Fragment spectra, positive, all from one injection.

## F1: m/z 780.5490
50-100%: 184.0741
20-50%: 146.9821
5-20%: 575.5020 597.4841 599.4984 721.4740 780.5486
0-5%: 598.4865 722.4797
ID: Best ion formula, uncertain: C42H80NNaO8P+. Eluted at 288 s.
Assigned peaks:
- 780.5486: precursor
- 146.9821: C2H5NaO4P+

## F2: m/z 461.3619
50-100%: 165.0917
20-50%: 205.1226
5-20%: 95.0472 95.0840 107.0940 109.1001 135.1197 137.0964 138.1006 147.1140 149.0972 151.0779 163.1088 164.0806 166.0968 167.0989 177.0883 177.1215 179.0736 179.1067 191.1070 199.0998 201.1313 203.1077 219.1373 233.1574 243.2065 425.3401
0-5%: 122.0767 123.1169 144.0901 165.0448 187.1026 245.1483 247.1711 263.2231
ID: C29H49O4+; most likely C29H48O4 as [M+H]+. No structure assigned. Eluted at 276 s.
Assigned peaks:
- 425.3401: C29H45O2+ loss of 2 H2O
- 263.2231: C14H31O4+
- 247.1711: C16H23O2+
- 219.1373: C14H19O2+
- 205.1226: C13H17O2+
- 203.1077: C13H15O2+
- 191.1070: C12H15O2+
- 179.1067: C11H15O2+
- 165.0917: C10H13O2+
- 149.0972: C10H13O+
- 137.0964: C9H13O+
- 123.1169: C9H15+
Ranked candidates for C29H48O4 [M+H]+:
- 13'-carboxy-alpha-tocopherol, Cc1c(C)c2c(c(C)c1O)CCC(C)(CCCC(C)CCCC(C)CCCC(C)C(=O)O)O2 30%
- none of these 70%

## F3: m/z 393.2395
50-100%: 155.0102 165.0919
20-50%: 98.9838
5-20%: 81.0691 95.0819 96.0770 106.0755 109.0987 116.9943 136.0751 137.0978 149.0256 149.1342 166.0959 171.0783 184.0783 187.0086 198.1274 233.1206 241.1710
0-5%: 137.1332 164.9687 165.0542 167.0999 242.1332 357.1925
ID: Best ion formula, uncertain: C19H38O6P+. A better scan would help confirm this. Eluted at 276 s.
Assigned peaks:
- 171.0783: C5H16O4P+
- 165.0919: C10H13O2+
- 165.0542: C9H9O3+
- 155.0102: C3H8O5P+
- 137.1332: C10H17+
- 98.9838: H4O4P+
- 81.0691: C6H9+

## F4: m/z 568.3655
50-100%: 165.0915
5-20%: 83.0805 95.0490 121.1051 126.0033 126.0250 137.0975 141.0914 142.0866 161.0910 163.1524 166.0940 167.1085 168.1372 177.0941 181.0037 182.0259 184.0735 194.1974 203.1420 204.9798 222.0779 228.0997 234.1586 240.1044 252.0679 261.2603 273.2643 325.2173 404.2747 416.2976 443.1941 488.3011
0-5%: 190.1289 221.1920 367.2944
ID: Best ion formula, uncertain: C31H54NO6S+. Eluted at 260 s.
Assigned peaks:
- 252.0679: C12H14NO3S+
- 240.1044: C12H18NO2S+
- 222.0779: C11H12NO4+
- 204.9798: C6H5O6S+
- 177.0941: C8H17O2S+
- 165.0915: C10H13O2+
- 142.0866: C7H12NO2+
- 141.0914: C8H13O2+
- 126.0033: CH4NO6+
- 95.0490: C6H7O+

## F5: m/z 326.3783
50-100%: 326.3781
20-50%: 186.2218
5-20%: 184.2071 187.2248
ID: Likely Didecyl-dimethylammonium, CCCCCCCCCC[N+](C)(C)CCCCCCCCCC or a close isomer (C22H48N, [M]+). Likely class: Organonitrogen compounds. A better scan would help confirm this. Eluted at 277 s.
Assigned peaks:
- 326.3781: precursor
- 186.2218: C12H28N+
- 184.2071: C12H26N+
Ranked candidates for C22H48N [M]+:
- Didecyl-dimethylammonium, CCCCCCCCCC[N+](C)(C)CCCCCCCCCC 27%
- none of these 73%

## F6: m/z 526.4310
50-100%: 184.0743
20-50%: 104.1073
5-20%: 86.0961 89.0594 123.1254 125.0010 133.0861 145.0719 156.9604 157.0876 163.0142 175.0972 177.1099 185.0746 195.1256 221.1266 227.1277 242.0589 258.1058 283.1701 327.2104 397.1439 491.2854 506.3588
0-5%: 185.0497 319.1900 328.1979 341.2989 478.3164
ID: By mass alone: 104.1073 C5H14NO+, 89.0594 C4H9O2+, 86.0961 C5H12N+. Commonly read as 104.1073 (choline), though other structures fit. Eluted at 293 s.

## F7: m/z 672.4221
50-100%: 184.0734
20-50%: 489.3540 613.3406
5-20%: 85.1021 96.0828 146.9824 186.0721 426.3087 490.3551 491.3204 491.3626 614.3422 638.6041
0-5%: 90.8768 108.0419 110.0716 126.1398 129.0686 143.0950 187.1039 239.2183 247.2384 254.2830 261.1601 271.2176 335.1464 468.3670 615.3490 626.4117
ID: Best ion formula, uncertain: C33H64NNaO9P+. A better scan would help confirm this. Eluted at 295 s.
Assigned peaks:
- 491.3626: C28H53NaO3P+
- 489.3540: C28H50NaO5+
- 261.1601: C11H27NaO3P+
- 146.9824: C2H5NaO4P+
- 108.0419: C4H7NNaO+
- 85.1021: C6H13+

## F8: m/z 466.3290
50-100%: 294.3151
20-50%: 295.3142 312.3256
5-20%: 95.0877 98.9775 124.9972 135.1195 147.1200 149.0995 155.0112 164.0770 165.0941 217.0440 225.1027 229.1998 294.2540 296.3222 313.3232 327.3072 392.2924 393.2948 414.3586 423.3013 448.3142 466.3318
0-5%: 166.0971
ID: Probably LPE O-18:1, C23H48NO6P, as [M+H]+. A better scan would help confirm this. Eluted at 272 s.
Assigned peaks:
- 466.3318: precursor
- 392.2924: C20H43NO4P+ loss of C3H6O2
- 312.3256: C20H42NO+
- 294.3151: C20H40N+
- 155.0112: C3H8O5P+

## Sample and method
Source: Mus musculus
Instrument: impact
Study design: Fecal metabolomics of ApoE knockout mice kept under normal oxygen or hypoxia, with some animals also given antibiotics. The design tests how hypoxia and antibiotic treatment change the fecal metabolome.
Material: feces
Genotype: ApoE knockout
Title: ApoE-Knockout Mice Hypoxia Antibiotics
Keywords: Fecal, Mouse, Hypoxia
MassIVE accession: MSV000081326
